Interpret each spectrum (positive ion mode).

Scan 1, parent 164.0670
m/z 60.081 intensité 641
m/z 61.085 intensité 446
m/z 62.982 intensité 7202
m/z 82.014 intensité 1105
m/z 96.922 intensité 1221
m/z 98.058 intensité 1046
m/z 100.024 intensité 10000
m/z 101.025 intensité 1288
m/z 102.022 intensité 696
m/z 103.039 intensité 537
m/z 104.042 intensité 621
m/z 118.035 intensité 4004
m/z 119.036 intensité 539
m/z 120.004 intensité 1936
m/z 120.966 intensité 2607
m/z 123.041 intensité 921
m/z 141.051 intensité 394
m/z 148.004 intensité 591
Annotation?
Small ions: 103.039 C4H7O3+, 60.081 C3H10N+. Retention 14 s.

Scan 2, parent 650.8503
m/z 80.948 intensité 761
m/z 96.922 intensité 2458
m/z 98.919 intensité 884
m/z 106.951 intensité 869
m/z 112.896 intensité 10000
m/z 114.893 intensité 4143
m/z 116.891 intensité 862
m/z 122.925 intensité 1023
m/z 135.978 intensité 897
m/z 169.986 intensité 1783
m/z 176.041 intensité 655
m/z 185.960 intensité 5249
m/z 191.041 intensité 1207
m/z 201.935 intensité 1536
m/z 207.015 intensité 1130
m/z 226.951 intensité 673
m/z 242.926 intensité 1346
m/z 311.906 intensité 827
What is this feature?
Likely inorganic or metal-containing ion. (p = 0.65). Retention 15 s.

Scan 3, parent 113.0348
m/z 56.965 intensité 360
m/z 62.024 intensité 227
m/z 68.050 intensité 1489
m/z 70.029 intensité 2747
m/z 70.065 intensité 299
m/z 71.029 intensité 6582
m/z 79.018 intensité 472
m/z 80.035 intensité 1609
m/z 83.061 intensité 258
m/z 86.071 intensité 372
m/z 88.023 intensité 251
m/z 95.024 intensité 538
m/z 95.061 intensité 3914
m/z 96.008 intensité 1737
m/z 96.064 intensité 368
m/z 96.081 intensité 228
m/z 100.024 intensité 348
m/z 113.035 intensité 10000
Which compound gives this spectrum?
Ion formula C4H5N2O2+; adduct and structure open. Retention 21 s.

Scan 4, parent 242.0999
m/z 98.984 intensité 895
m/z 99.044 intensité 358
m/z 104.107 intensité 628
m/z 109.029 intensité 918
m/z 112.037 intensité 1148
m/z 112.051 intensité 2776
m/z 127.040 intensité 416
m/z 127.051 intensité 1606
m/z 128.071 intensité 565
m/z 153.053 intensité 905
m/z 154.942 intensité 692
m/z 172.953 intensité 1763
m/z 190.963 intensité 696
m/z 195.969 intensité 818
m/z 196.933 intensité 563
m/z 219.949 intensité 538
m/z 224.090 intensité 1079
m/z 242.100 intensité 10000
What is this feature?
Ion formula C9H17NNaO5+; adduct and structure open. Retention 35 s.

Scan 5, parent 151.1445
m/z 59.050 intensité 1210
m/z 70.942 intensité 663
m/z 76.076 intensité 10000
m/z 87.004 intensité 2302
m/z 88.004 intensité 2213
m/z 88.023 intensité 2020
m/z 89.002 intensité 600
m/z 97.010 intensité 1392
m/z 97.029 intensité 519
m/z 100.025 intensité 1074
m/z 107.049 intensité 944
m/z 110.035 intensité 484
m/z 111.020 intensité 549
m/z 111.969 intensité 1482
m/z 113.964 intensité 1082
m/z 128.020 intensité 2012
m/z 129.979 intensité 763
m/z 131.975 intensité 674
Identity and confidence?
Ion formula probably C6H19N2O2+. Some main peaks are unassigned, so the spectrum may be mixed. Retention 37 s.

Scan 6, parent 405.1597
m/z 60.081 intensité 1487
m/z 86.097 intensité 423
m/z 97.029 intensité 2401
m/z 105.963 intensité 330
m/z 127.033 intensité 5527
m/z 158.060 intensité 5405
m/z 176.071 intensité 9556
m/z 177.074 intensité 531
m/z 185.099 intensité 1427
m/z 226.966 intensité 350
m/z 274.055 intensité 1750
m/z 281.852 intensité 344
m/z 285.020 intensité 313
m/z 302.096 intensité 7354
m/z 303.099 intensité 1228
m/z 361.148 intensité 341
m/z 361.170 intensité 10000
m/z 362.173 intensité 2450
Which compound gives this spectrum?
Tentative formulas, best first: C19H25N4O4S+ (score 0.62, explains 79%). Top candidate: [M+H]+ of C19H24N4O4S. If C19H25N4O4S+: main product ions: 361.170 C18H25N4O2S+, 302.096 C15H16N3O2S+, 274.055 C14H12NO3S+, 176.071 C10H10NO2+, 158.060 C10H8NO+, 127.033 C5H7N2S+, 97.029 C5H5O2+, 86.097 C5H12N+, 60.081 C3H10N+. Losses from the precursor: CO2 to 361.170. Retention 38 s.

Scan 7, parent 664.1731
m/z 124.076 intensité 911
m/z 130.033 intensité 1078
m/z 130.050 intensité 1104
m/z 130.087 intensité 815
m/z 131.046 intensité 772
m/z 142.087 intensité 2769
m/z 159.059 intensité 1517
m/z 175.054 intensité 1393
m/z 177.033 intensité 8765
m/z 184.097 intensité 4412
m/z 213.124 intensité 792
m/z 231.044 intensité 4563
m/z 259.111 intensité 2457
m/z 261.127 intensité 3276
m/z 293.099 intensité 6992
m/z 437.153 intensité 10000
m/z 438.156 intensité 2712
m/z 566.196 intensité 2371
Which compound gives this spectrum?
Losses from the precursor: H3PO4 to 566.196. Small ions: 142.087 C7H12NO2+, 130.087 C6H12NO2+, 130.050 C5H8NO3+, 124.076 C7H10NO+. Retention 39 s.

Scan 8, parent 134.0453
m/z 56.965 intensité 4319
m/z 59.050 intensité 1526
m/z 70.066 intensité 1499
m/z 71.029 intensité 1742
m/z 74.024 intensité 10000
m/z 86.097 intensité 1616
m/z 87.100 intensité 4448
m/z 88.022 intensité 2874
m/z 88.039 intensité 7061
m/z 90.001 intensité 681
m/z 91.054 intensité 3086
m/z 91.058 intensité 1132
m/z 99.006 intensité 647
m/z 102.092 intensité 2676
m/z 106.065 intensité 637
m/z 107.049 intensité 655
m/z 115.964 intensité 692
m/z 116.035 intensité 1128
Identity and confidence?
Tentatively Aspartic acid, NC(CC(=O)O)C(=O)O (C4H7NO4, [M+H]+). Retention 42 s.

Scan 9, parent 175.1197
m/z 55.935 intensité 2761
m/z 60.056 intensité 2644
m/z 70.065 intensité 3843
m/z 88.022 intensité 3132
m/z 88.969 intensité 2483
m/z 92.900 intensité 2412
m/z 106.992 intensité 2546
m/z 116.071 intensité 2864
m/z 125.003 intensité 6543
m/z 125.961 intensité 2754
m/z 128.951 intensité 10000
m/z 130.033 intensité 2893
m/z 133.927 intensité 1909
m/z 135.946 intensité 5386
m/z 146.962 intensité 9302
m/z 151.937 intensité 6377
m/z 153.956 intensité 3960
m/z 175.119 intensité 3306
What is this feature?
Ion formula probably C6H15N4O2+. Some main peaks are unassigned, so the spectrum may be mixed. Retention 47 s.

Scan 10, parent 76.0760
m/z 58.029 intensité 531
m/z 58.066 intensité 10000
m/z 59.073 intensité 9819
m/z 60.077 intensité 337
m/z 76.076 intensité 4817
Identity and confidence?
[M+H]+ of C3H9NO, probably Trimethylamine N-oxide, C[N+](C)(C)[O-]. Likely class: Organonitrogen compounds. (p = 0.90). Retention 54 s.
Peak assignments: 76.076 = C3H10NO+ (precursor); 58.066 = C3H8N+ (H2O lost)
Structure candidates for C3H9NO [M+H]+, most likely first: Trimethylamine N-oxide, C[N+](C)(C)[O-] 90%; not listed 10%

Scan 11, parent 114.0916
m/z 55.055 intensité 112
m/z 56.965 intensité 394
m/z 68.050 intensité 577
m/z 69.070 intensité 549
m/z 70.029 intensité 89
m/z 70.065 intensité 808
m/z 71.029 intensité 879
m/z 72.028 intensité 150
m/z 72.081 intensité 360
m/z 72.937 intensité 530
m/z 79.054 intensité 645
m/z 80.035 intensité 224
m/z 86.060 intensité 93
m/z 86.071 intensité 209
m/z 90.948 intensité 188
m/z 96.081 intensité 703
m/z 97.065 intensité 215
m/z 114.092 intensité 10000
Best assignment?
C6H12NO+; most likely C6H11NO as [M+H]+. No structure assigned. (p = 0.75). Retention 74 s.
Peak assignments: 114.092 = C6H12NO+ (precursor); 97.065 = C6H9O+ (NH3 lost); 96.081 = C6H10N+ (H2O lost); 86.060 = C4H8NO+ (C2H4 lost); 79.054 = C6H7+ (H2O + NH3 lost); 72.081 = C4H10N+ (C2H2O lost); 70.065 = C4H8N+ (C2H4O lost); 70.029 = C3H4NO+ (C3H8 lost); 69.070 = C5H9+ (CH3NO lost); 68.050 = C4H6N+ (C2H6O lost); 55.055 = C4H7+ (C2H5NO lost)
Structure candidates for C6H13NO2 [M+H-H2O]+, most likely first: Aminocaproic acid, NCCCCCC(=O)O 8%; Leucine, CC(C)CC(N)C(=O)O 3%; not listed 89%

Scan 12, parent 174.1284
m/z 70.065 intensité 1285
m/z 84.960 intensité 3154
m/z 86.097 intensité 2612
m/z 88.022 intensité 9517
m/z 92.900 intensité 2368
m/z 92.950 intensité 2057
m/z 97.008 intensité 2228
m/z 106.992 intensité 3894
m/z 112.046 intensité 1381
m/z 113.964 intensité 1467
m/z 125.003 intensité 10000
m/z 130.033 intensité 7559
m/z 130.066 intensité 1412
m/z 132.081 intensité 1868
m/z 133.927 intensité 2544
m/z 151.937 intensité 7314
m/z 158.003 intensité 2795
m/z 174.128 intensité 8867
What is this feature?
Ion formula probably C12H16N+. The call may need more than this one scan. Some main peaks are unassigned, so the spectrum may be mixed. Retention 97 s.

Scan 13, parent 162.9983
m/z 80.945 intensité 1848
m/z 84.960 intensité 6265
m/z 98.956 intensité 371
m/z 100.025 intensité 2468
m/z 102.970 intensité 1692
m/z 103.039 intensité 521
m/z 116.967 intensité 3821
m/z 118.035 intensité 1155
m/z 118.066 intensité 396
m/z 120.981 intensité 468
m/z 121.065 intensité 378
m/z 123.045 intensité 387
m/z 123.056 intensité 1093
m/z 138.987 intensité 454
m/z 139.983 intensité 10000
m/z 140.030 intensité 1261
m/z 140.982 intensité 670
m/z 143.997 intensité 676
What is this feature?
Likely inorganic or metal-containing ion. (p = 0.80). Retention 113 s.

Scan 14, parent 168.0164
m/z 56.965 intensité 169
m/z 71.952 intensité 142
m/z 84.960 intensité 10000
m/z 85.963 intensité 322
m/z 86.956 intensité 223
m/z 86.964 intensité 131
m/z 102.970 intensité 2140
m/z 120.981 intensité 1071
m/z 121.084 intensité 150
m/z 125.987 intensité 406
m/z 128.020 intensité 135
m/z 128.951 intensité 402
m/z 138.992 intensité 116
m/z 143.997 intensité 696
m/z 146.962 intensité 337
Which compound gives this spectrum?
Likely inorganic or metal-containing ion. (p = 0.80). Retention 131 s.

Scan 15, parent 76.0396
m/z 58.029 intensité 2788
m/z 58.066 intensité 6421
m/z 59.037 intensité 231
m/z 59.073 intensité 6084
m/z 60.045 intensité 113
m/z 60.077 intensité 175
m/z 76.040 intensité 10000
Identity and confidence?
Ion formula C2H6NO2+; adduct and structure open. Retention 144 s.

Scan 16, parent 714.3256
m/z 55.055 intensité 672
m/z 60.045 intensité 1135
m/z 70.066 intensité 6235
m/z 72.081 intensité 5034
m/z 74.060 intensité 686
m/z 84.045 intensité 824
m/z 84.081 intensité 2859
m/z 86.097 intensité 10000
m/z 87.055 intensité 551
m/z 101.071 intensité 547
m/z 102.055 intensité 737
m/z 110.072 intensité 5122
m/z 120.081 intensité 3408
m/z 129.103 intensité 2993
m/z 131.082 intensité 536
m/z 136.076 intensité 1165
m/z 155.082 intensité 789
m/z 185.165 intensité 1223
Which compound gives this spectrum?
Small ions: 155.082 C7H11N2O2+, 136.076 C8H10NO+, 131.082 C5H11N2O2+, 129.103 C6H13N2O+, 120.081 C8H10N+, 110.072 C5H8N3+, 102.055 C4H8NO2+, 101.071 C4H9N2O+, 87.055 C3H7N2O+, 86.097 C5H12N+, 84.081 C5H10N+, 84.045 C4H6NO+, 74.060 C3H8NO+, 72.081 C4H10N+, 70.066 C4H8N+, 60.045 C2H6NO+, 55.055 C4H7+. Retention 179 s.

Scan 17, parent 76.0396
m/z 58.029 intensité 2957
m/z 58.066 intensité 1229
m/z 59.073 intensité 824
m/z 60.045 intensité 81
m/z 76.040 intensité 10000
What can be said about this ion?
Ion formula probably C2H6NO2+. (p = 0.83). Retention 182 s.
Peak assignments: 76.040 = C2H6NO2+ (precursor); 58.029 = C2H4NO+ (H2O lost)
Structure candidates for C2H5NO2 [M+H]+, most likely first: Glycine, NCC(=O)O 18%; 2-hydroxyacetamide, NC(=O)CO 10%; 2-aminooxiran-2-ol, NC1(O)CO1 5%; 3-aminooxiran-2-ol, NC1OC1O 4%; Acetohydroxamic acid, CC(=O)NO 4%; not listed 59%

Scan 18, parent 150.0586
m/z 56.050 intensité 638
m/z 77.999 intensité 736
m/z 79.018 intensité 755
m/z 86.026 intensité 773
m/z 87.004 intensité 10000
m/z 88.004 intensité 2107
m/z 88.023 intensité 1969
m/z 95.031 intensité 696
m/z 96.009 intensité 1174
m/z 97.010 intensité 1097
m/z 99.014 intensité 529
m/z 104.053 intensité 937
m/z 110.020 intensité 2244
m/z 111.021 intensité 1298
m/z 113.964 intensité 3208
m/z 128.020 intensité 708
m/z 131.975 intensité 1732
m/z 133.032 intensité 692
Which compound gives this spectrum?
Ion formula C5H12NO2S+; adduct and structure open. Some main peaks are unassigned, so the spectrum may be mixed. Retention 188 s.

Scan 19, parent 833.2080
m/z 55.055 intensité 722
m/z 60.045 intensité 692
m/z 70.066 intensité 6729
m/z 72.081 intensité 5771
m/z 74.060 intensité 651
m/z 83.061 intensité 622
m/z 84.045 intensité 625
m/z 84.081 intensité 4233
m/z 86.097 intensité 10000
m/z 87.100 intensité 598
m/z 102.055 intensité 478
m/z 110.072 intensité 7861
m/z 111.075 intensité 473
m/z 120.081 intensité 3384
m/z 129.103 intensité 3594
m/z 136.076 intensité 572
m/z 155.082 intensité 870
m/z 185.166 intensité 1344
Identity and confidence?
Small ions: 155.082 C7H11N2O2+, 136.076 C8H10NO+, 129.103 C6H13N2O+, 120.081 C8H10N+, 110.072 C5H8N3+, 86.097 C5H12N+, 84.081 C5H10N+, 84.045 C4H6NO+, 83.061 C4H7N2+, 74.060 C3H8NO+, 72.081 C4H10N+, 70.066 C4H8N+, 60.045 C2H6NO+, 55.055 C4H7+. Retention 221 s.

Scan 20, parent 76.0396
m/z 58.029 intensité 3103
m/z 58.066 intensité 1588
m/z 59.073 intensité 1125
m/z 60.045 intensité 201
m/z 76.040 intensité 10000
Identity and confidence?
Ion formula probably C2H6NO2+. (p = 0.83). Retention 228 s.
Peak assignments: 76.040 = C2H6NO2+ (precursor); 58.029 = C2H4NO+ (H2O lost)
Structure candidates for C2H5NO2 [M+H]+, most likely first: Glycine, NCC(=O)O 18%; 2-hydroxyacetamide, NC(=O)CO 10%; 2-aminooxiran-2-ol, NC1(O)CO1 5%; 3-aminooxiran-2-ol, NC1OC1O 4%; Acetohydroxamic acid, CC(=O)NO 4%; not listed 59%

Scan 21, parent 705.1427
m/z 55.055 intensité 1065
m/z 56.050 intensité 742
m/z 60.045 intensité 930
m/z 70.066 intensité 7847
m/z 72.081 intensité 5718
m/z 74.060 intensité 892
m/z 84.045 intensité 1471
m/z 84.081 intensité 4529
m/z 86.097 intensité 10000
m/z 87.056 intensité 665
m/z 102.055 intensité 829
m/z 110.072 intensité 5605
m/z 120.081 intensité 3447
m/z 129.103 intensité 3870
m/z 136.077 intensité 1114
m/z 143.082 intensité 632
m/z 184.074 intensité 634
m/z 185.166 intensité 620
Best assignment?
Small ions: 143.082 C6H11N2O2+, 136.077 C8H10NO+, 129.103 C6H13N2O+, 120.081 C8H10N+, 110.072 C5H8N3+, 102.055 C4H8NO2+, 87.056 C3H7N2O+, 86.097 C5H12N+, 84.081 C5H10N+, 84.045 C4H6NO+, 74.060 C3H8NO+, 72.081 C4H10N+, 70.066 C4H8N+, 60.045 C2H6NO+, 56.050 C3H6N+, 55.055 C4H7+. Retention 229 s.

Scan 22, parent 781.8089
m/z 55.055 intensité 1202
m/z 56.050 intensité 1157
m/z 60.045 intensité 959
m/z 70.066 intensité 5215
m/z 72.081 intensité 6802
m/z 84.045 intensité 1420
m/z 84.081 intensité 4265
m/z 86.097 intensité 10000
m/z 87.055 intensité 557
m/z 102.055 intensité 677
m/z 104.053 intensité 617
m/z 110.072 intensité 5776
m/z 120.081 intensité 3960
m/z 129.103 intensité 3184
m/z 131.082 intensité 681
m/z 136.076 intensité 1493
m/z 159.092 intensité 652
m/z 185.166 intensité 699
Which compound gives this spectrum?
Small ions: 159.092 C10H11N2+, 136.076 C8H10NO+, 131.082 C5H11N2O2+, 129.103 C6H13N2O+, 120.081 C8H10N+, 110.072 C5H8N3+, 102.055 C4H8NO2+, 87.055 C3H7N2O+, 86.097 C5H12N+, 84.081 C5H10N+, 84.045 C4H6NO+, 72.081 C4H10N+, 70.066 C4H8N+, 60.045 C2H6NO+, 56.050 C3H6N+, 55.055 C4H7+. Retention 243 s.

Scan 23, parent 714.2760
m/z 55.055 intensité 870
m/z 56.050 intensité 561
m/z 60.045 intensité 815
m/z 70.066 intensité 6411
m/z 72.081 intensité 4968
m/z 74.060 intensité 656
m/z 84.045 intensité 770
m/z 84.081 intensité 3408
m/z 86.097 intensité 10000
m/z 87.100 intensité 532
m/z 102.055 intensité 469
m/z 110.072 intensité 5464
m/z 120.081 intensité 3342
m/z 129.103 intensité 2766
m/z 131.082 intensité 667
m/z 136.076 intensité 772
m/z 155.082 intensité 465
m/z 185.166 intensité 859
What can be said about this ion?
Small ions: 136.076 C8H10NO+, 131.082 C5H11N2O2+, 129.103 C6H13N2O+, 120.081 C8H10N+, 110.072 C5H8N3+, 86.097 C5H12N+, 84.081 C5H10N+, 84.045 C4H6NO+, 74.060 C3H8NO+, 72.081 C4H10N+, 70.066 C4H8N+, 60.045 C2H6NO+, 56.050 C3H6N+, 55.055 C4H7+. Retention 248 s.

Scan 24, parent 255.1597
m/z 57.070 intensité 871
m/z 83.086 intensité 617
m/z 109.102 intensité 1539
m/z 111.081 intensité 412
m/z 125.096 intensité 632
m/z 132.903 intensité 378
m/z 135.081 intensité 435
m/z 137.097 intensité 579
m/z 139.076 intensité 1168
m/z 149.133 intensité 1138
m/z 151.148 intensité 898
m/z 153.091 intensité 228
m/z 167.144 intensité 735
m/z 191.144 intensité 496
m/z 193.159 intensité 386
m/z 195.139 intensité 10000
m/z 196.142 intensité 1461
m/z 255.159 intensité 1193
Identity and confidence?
C14H23O4+; most likely C14H22O4 as [M+H]+. No structure assigned. (p = 0.90). Retention 249 s.
Peak assignments: 255.159 = C14H23O4+ (precursor); 195.139 = C12H19O2+ (C2H4O2 lost); 191.144 = C13H19O+ (CH2O2 + H2O lost); 167.144 = C11H19O+ (C3H4O3 lost); 151.148 = C11H19+ (C3H4O4 lost); 149.133 = C11H17+ (C3H6O4 lost); 139.076 = C8H11O2+ (C6H12O2 lost); 137.097 = C9H13O+ (C5H10O3 lost); 135.081 = C9H11O+ (C5H12O3 lost); 125.096 = C8H13O+ (C6H10O3 lost); 111.081 = C7H11O+ (C7H12O3 lost); 109.102 = C8H13+ (C6H10O4 lost); 83.086 = C6H11+ (C8H12O4 lost); 57.070 = C4H9+ (C10H14O4 lost)

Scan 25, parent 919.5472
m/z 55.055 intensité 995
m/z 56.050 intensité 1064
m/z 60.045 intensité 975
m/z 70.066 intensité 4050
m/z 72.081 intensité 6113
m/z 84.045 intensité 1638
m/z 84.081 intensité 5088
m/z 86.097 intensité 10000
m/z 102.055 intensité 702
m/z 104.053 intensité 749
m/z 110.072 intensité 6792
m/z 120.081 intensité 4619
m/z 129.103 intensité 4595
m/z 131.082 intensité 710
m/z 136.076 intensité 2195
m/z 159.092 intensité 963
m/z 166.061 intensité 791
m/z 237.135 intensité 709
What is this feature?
Small ions: 159.092 C10H11N2+, 136.076 C8H10NO+, 131.082 C5H11N2O2+, 129.103 C6H13N2O+, 120.081 C8H10N+, 110.072 C5H8N3+, 102.055 C4H8NO2+, 86.097 C5H12N+, 84.081 C5H10N+, 84.045 C4H6NO+, 72.081 C4H10N+, 70.066 C4H8N+, 60.045 C2H6NO+, 56.050 C3H6N+, 55.055 C4H7+. Retention 256 s.

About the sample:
Sample origin: Mus musculus
MS platform: Q Exactive
Study design: Mice were raised for 10 weeks under normal oxygen or intermittent hypoxia.
This injection: material: aorta
Data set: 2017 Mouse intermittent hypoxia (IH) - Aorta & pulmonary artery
